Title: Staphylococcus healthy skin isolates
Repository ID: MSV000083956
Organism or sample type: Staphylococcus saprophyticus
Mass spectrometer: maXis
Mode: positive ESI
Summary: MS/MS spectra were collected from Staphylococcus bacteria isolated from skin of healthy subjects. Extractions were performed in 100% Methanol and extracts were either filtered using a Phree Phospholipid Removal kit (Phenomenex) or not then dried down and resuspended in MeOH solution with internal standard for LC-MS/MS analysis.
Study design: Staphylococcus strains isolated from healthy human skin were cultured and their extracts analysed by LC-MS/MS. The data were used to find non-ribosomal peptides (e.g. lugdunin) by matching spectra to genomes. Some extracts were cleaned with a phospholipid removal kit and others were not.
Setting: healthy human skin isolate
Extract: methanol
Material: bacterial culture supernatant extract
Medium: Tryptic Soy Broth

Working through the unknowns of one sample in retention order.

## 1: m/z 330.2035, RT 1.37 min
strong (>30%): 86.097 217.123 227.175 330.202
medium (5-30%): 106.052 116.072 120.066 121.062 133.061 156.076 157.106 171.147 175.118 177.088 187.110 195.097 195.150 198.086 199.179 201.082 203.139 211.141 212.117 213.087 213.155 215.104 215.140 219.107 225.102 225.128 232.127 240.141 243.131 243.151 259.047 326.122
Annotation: Likely formula C15H27N3O5 ([M+H]+, ion C15H28N3O5+). A better scan would help confirm this.
Structure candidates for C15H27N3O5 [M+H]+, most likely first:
0.14 Ile-Pro-Thr, CCC(C)C(N)C(=O)N1CCCC1C(=O)NC(C(=O)O)C(C)O
0.05 Leu-Pro-Thr, CC(C)CC(N)C(=O)N1CCCC1C(=O)NC(C(=O)O)C(C)O
0.81 none of these

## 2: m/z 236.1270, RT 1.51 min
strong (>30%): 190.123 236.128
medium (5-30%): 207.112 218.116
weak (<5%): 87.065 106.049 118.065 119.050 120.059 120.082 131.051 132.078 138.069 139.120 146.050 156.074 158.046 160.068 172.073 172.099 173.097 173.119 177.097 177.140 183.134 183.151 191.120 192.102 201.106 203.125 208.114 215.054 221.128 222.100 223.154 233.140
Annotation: Likely formula C13H17NO3 ([M+H]+, ion C13H18NO3+).

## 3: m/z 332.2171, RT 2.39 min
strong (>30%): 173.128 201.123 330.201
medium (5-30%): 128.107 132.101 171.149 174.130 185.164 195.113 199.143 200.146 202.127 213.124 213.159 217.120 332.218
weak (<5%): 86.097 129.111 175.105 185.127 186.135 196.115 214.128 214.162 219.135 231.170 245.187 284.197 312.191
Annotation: Likely formula C15H29N3O5 ([M+H]+, ion C15H30N3O5+).
Structure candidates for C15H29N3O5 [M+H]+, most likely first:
0.14 Ser-Ile-Ile, CCC(C)C(NC(=O)C(NC(=O)C(N)CO)C(C)CC)C(=O)O
0.14 Ser-Leu-Leu, CC(C)CC(NC(=O)C(CC(C)C)NC(=O)C(N)CO)C(=O)O
0.11 Ser-Ile-Leu, CCC(C)C(NC(=O)C(N)CO)C(=O)NC(CC(C)C)C(=O)O
0.10 Thr-Val-Leu, CC(C)CC(NC(=O)C(NC(=O)C(N)C(C)O)C(C)C)C(=O)O
0.08 Ser-Leu-Ile, CCC(C)C(NC(=O)C(CC(C)C)NC(=O)C(N)CO)C(=O)O
0.43 none of these

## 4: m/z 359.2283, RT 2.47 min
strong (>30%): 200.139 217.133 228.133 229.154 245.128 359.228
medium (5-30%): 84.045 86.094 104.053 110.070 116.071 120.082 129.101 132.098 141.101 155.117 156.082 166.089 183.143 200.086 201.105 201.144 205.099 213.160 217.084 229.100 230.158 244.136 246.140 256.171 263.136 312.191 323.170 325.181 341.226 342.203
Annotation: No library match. No formula scored well. Precursor loses NH3 to 342.203. By mass alone: 116.071 C5H10NO2+, 84.045 C4H6NO+.

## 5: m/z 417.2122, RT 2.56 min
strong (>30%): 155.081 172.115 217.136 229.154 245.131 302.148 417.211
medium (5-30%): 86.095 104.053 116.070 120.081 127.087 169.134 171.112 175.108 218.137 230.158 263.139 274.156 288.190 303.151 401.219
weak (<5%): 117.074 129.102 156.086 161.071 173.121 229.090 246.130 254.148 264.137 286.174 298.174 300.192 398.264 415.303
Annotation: Likely formula C21H28N4O5 ([M+H]+, ion C21H29N4O5+).
Structure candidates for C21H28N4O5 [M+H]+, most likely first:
0.19 NCC(=O)N1CCCC1C(=O)NC(Cc1ccccc1)C(=O)N1CCCC1C(=O)O (in silico)
0.81 none of these

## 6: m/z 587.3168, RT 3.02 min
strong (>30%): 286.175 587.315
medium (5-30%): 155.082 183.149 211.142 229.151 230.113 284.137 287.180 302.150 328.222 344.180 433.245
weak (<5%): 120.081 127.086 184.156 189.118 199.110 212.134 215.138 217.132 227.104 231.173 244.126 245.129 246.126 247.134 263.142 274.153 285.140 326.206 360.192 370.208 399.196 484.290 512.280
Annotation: Likely formula C29H42N6O7 ([M+H]+, ion C29H43N6O7+). Class: Polypeptides. A better scan would help confirm this.

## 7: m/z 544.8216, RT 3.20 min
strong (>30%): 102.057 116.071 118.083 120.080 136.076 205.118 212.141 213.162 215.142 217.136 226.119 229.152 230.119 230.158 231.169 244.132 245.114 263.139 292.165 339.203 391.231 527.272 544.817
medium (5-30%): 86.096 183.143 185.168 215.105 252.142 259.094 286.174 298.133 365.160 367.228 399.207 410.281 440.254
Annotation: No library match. No formula scored well. By mass alone: 116.071 C5H10NO2+, 86.096 C5H12N+.

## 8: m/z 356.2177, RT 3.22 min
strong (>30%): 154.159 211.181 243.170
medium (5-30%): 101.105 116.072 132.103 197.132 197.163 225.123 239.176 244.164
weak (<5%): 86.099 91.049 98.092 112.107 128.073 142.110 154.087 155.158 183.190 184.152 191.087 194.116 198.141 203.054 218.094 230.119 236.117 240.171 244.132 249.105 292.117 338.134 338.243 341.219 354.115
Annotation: Tentative composition C17H30N3O5+.

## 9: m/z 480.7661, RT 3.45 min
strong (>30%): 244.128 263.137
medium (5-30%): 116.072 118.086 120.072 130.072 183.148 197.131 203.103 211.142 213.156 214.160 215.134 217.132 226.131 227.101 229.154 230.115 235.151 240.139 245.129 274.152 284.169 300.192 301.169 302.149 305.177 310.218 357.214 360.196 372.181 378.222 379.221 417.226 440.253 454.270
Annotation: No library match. No formula scored well. By mass alone: 118.086 C5H12NO2+, 116.072 C5H10NO2+.

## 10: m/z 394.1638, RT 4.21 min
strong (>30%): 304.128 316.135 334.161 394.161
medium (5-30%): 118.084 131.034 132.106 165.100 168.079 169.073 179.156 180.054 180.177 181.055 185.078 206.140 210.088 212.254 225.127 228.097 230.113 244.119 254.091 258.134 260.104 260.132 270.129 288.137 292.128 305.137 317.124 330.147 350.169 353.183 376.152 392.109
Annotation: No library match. No formula scored well. Precursor loses H2O to 376.152, CH2O2 + H2O to 330.147.

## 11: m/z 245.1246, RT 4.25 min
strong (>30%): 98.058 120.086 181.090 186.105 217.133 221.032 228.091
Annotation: Tentative composition C14H17N2O2+. A better scan would help confirm this.
Structure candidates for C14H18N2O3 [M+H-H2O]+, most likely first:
0.23 Physovenine, CNC(=O)Oc1ccc2c(c1)C1(C)CCOC1N2C
0.77 none of these

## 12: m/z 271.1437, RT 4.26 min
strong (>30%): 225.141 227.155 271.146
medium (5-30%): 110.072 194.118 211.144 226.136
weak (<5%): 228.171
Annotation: Tentative composition C16H19N2O2+.
Structure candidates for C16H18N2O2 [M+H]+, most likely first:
0.14 4-(Quinolin-3-Ylmethyl)piperidine-1-Carboxylic Acid, O=C(O)N1CCC(Cc2cnc3ccccc3c2)CC1
0.05 Cc1cc(-c2cc(C)c(C)cc2C)nc(CC(=O)O)n1
0.05 Cc1cc(C)c(-c2cc(C)nc(CC(=O)O)n2)c(C)c1
0.76 none of these

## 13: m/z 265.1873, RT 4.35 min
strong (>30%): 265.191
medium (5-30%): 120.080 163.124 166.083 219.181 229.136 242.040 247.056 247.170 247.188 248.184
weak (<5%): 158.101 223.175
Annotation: Tentative composition C15H25N2O2+. A better scan would help confirm this.

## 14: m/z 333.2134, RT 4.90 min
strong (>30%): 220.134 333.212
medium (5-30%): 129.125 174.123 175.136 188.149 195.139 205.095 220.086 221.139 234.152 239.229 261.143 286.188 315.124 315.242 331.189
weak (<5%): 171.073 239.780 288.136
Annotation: Composition C19H29N2O3+; not identified further. A better scan would help confirm this.

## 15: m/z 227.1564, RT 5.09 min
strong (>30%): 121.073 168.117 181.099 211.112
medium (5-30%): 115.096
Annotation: Tentative composition C15H19N2+. A better scan would help confirm this.

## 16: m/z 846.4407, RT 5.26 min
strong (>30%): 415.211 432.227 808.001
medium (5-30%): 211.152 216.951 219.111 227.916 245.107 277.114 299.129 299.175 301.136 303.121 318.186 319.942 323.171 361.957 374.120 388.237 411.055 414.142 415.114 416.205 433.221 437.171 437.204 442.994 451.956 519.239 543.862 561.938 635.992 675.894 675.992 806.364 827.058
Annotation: Tentative composition C48H64NO12+. This ion alone may not settle the call.
